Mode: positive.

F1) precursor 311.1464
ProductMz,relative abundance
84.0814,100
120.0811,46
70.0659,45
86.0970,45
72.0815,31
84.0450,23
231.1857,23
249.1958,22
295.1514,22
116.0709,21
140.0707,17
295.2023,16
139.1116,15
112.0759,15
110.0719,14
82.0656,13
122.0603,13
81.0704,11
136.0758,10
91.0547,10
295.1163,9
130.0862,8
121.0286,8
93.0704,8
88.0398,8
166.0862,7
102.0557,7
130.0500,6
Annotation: By mass alone: 140.0707 C7H10NO2+, 139.1116 C9H15O+, 136.0758 C8H10NO+, 130.0862 C6H12NO2+, 130.0500 C5H8NO3+, 122.0603 C7H8NO+, 120.0811 C8H10N+, 116.0709 C5H10NO2+, 112.0759 C6H10NO+, 110.0719 C5H8N3+, 102.0557 C4H8NO2+, 93.0704 C7H9+, 91.0547 C7H7+, 88.0398 C3H6NO2+, 86.0970 C5H12N+, 84.0814 C5H10N+, 84.0450 C4H6NO+, 82.0656 C5H8N+, 81.0704 C6H9+. Commonly read as 120.0811 (phenylalanine immonium), 86.0970 (leucine or isoleucine immonium), 84.0814 (lysine or pipecolate immonium), though other structures fit. RT = 8.4 min

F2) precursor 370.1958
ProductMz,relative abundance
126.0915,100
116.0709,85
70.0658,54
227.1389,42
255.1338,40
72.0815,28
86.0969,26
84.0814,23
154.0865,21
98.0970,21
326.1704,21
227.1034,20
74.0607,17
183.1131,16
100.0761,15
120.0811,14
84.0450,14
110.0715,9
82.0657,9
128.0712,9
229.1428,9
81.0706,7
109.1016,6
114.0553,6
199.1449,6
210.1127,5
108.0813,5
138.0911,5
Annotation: By mass alone: 154.0865 C8H12NO2+, 128.0712 C6H10NO2+, 126.0915 C7H12NO+, 120.0811 C8H10N+, 116.0709 C5H10NO2+, 114.0553 C5H8NO2+, 110.0715 C5H8N3+, 109.1016 C8H13+, 108.0813 C7H10N+, 100.0761 C5H10NO+, 98.0970 C6H12N+, 86.0969 C5H12N+, 84.0814 C5H10N+, 84.0450 C4H6NO+, 82.0657 C5H8N+, 81.0706 C6H9+. Commonly read as 86.0969 (leucine or isoleucine immonium), 84.0814 (lysine or pipecolate immonium), though other structures fit. RT = 8.5 min

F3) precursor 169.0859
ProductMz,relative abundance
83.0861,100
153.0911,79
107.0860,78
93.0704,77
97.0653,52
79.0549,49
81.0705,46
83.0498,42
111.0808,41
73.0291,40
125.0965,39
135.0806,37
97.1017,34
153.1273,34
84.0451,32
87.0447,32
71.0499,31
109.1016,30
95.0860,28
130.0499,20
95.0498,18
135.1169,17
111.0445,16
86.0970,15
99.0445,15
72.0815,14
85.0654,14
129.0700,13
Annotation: Losses from the precursor: CO2 to 125.0965, C2H2O3 to 95.0860, C3H2O3 to 83.0861. By mass alone: 135.0806 C9H11O+, 125.0965 C8H13O+, 111.0808 C7H11O+, 111.0445 C6H7O2+, 109.1016 C8H13+, 107.0860 C8H11+, 99.0445 C5H7O2+, 97.1017 C7H13+, 97.0653 C6H9O+, 95.0860 C7H11+, 95.0498 C6H7O+, 93.0704 C7H9+, 87.0447 C4H7O2+, 85.0654 C5H9O+, 83.0861 C6H11+, 83.0498 C5H7O+, 81.0705 C6H9+, 79.0549 C6H7+. RT = 8.6 min

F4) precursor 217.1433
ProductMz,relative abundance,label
97.1016,100,C7H13+
217.1432,89,precursor
125.0963,56,C8H13O+ (C3H8O3 lost)
79.0549,49,C6H7+
107.0859,42,C8H11+
83.0861,41,C6H11+
81.0705,24,C6H9+
83.0497,8,C5H7O+
143.1067,7,C8H15O2+ (C3H6O2 lost)
70.0658,6,
102.0554,5,
72.0815,4,
95.0497,4,C6H7O+
Annotation: Tentatively the lipid MG 8:0;O (C11H22O5, [M+H-H2O]+). RT = 8.5 min

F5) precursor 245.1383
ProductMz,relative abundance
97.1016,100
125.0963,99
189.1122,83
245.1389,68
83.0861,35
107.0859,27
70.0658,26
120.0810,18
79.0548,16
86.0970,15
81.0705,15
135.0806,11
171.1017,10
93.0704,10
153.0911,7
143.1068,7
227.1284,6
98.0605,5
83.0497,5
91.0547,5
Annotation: Losses from the precursor: C6H10O5 to 83.0861. By mass alone: 171.1017 C9H15O3+, 143.1068 C8H15O2+, 125.0963 C8H13O+, 120.0810 C8H10N+, 107.0859 C8H11+, 98.0605 C5H8NO+, 97.1016 C7H13+, 93.0704 C7H9+, 86.0970 C5H12N+, 83.0861 C6H11+, 83.0497 C5H7O+, 81.0705 C6H9+, 79.0548 C6H7+. Commonly read as 120.0810 (phenylalanine immonium), 86.0970 (leucine or isoleucine immonium), though other structures fit. RT = 8.5 min

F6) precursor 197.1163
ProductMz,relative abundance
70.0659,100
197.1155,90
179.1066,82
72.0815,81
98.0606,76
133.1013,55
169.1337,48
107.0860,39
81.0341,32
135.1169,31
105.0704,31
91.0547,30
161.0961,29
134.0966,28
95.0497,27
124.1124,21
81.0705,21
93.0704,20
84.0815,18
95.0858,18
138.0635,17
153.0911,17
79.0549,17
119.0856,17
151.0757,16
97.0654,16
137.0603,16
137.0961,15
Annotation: Losses from the precursor: H2O to 179.1066, 2 H2O to 161.0961, C2H6O to 151.0757, CH2O2 + H2O to 133.1013. By mass alone: 151.0757 C9H11O2+, 137.0961 C9H13O+, 137.0603 C8H9O2+, 135.1169 C10H15+, 134.0966 C9H12N+, 133.1013 C10H13+, 124.1124 C8H14N+, 119.0856 C9H11+, 107.0860 C8H11+, 105.0704 C8H9+, 97.0654 C6H9O+, 95.0858 C7H11+, 95.0497 C6H7O+, 93.0704 C7H9+, 91.0547 C7H7+, 81.0705 C6H9+, 81.0341 C5H5O+, 79.0549 C6H7+. Commonly read as 91.0547 (benzyl or tropylium), though other structures fit. RT = 8.3 min

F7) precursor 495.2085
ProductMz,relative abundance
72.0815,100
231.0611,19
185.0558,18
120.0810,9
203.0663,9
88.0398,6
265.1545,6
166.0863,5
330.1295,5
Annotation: By mass alone: 120.0810 C8H10N+, 88.0398 C3H6NO2+. RT = 8.3 min

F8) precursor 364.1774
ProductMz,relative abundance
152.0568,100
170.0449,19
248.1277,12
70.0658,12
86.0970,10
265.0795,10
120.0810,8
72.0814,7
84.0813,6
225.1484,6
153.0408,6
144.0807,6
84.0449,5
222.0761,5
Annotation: By mass alone: 144.0807 C10H10N+, 120.0810 C8H10N+, 86.0970 C5H12N+, 84.0813 C5H10N+, 72.0814 C4H10N+. RT = 8.5 min

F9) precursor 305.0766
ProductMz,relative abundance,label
172.0394,100,C10H6NO2+
305.0770,92,precursor
190.0500,55,C10H8NO3+
144.0445,48,C9H6NO+
116.0498,45,C8H6N+
187.0867,21,C11H11N2O+
215.0816,21,C12H11N2O2+ (C2H2O4 lost)
199.0503,13,C11H7N2O2+
189.0659,11,C10H9N2O2+
170.0602,11,C11H8NO+
287.0666,7,C14H11N2O5+ (H2O lost)
241.0606,7,C13H9N2O3+ (CH2O2 + H2O lost)
162.0550,5,C9H8NO2+
201.0660,5,C11H9N2O2+
173.0713,5,C10H9N2O+
Annotation: [M+H]+ of C14H12N2O6; a weak lead is 2-(2-oxo-1,2-dihydroquinoline-4-carboxamido)succinic acid, O=C(O)CC(NC(=O)c1cc(O)nc2ccccc12)C(=O)O or something close to it. Likely class: Carboxylic acids and derivatives. RT = 8.4 min.
Possible structures for C14H12N2O6 [M+H]+ (probability): 2-(2-oxo-1,2-dihydroquinoline-4-carboxamido)succinic acid, O=C(O)CC(NC(=O)c1cc(O)nc2ccccc12)C(=O)O: 30%; none of these: 70%

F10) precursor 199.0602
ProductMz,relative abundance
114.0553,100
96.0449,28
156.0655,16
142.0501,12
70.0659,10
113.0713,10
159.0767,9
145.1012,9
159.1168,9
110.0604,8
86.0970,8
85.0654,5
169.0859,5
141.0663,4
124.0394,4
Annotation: Best ion formula, uncertain: C9H11O5+. This ion alone may not settle the call. Much of the strong signal is not assigned to this ion. RT = 8.5 min

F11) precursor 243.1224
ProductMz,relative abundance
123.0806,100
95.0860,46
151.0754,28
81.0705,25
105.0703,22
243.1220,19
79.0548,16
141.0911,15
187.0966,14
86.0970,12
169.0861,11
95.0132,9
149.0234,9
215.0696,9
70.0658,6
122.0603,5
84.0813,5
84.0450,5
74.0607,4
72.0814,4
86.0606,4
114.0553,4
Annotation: Losses from the precursor: C6H10O5 to 81.0705. By mass alone: 141.0911 C8H13O2+, 123.0806 C8H11O+, 122.0603 C7H8NO+, 105.0703 C8H9+, 95.0860 C7H11+, 95.0132 C5H3O2+, 86.0970 C5H12N+, 84.0813 C5H10N+, 81.0705 C6H9+, 79.0548 C6H7+. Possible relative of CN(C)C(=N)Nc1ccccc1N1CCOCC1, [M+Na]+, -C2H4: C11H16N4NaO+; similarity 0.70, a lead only. RT = 8.4 min

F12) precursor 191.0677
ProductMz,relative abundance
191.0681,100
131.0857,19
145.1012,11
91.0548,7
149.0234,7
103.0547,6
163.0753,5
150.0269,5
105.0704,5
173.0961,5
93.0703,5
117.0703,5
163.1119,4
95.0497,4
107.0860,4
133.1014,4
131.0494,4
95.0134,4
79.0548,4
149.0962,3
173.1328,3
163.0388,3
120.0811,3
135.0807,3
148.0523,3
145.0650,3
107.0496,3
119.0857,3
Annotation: By mass alone: 135.0807 C9H11O+, 119.0857 C9H11+, 107.0860 C8H11+, 107.0496 C7H7O+, 105.0704 C8H9+, 95.0497 C6H7O+, 95.0134 C5H3O2+, 93.0703 C7H9+, 91.0548 C7H7+, 79.0548 C6H7+. Commonly read as 91.0548 (benzyl or tropylium), though other structures fit. RT = 8.4 min

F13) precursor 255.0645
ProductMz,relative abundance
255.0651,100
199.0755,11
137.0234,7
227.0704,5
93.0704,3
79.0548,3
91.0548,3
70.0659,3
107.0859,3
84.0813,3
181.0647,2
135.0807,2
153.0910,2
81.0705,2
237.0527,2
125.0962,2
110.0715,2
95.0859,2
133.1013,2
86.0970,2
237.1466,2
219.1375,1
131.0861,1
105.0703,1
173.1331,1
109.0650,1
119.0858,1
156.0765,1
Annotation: Losses from the precursor: CO to 227.0704, C2H2O3 to 181.0647. By mass alone: 135.0807 C9H11O+, 131.0861 C10H11+, 119.0858 C9H11+, 110.0715 C5H8N3+, 109.0650 C7H9O+, 105.0703 C8H9+, 95.0859 C7H11+, 93.0704 C7H9+, 91.0548 C7H7+, 86.0970 C5H12N+, 84.0813 C5H10N+, 81.0705 C6H9+, 79.0548 C6H7+. Commonly read as 110.0715 (histidine immonium), 91.0548 (benzyl or tropylium), 86.0970 (leucine or isoleucine immonium), though other structures fit. Tentative formulas, best first: C7H15N2O6S+ (61% of fragment height). RT = 8.4 min

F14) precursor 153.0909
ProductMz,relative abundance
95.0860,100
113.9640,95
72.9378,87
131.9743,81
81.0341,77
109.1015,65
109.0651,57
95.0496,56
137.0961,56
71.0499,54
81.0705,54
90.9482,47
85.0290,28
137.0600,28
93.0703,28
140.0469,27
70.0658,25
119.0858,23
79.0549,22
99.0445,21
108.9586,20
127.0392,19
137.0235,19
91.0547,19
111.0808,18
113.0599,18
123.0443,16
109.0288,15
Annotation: Losses from the precursor: C2H2O to 111.0808, CO2 to 109.1015, C2H4O2 to 93.0703, C5H8 to 85.0290. By mass alone: 137.0961 C9H13O+, 137.0600 C8H9O2+, 123.0443 C7H7O2+, 119.0858 C9H11+, 113.0599 C6H9O2+, 111.0808 C7H11O+, 109.1015 C8H13+, 109.0651 C7H9O+, 109.0288 C6H5O2+, 99.0445 C5H7O2+, 95.0860 C7H11+, 95.0496 C6H7O+, 93.0703 C7H9+, 91.0547 C7H7+, 85.0290 C4H5O2+, 81.0705 C6H9+, 81.0341 C5H5O+, 79.0549 C6H7+. Commonly read as 91.0547 (benzyl or tropylium), though other structures fit. RT = 8.5 min

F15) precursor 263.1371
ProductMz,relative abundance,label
263.1369,100,precursor
108.0424,32,C4H7NNaO+
152.0683,23,C6H11NNaO2+
70.0659,15,C4H8N+
134.0578,13,C6H9NNaO+
112.0759,5,C6H10NO+
120.0811,4,C8H10N+
245.1535,4,
91.0547,4,C7H7+
135.0806,4,C9H11O+
105.0703,3,C8H9+
79.0549,3,C6H7+
81.0705,3,C6H9+
119.0858,3,C9H11+
107.0858,3,C8H11+
93.0703,3,C7H9+
109.0652,3,C7H9O+
147.0806,3,C10H11O+
131.0857,3,C10H11+
107.0495,3,C7H7O+
116.0710,2,C5H10NO2+
199.1480,2,
84.0814,2,C5H10N+
95.0860,2,C7H11+
129.0702,2,C10H9+
145.1012,2,C11H13+
117.0696,2,C9H9+
133.1015,2,C10H13+
Annotation: Best ion formula, uncertain: C12H20N2NaO3+. This scan alone may not settle the call. RT = 8.6 min.
Possible structures for C12H20N2O3 [M+Na]+ (probability): 1-[1-[1-(2-oxopyrrolidin-1-yl)ethoxy]ethyl]pyrrolidin-2-one, CC(OC(C)N1CCCC1=O)N1CCCC1=O: 18%; C=C(C)C(=O)NC(C)OC(C)NC(=O)C(=C)C: 4%; none of these: 78%

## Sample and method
Sample origin: Streptomyces clavuligerus
Instrument: Q Exactive
Sample metadata: medium: SY; extract: PBS; genotype: wild type
Study: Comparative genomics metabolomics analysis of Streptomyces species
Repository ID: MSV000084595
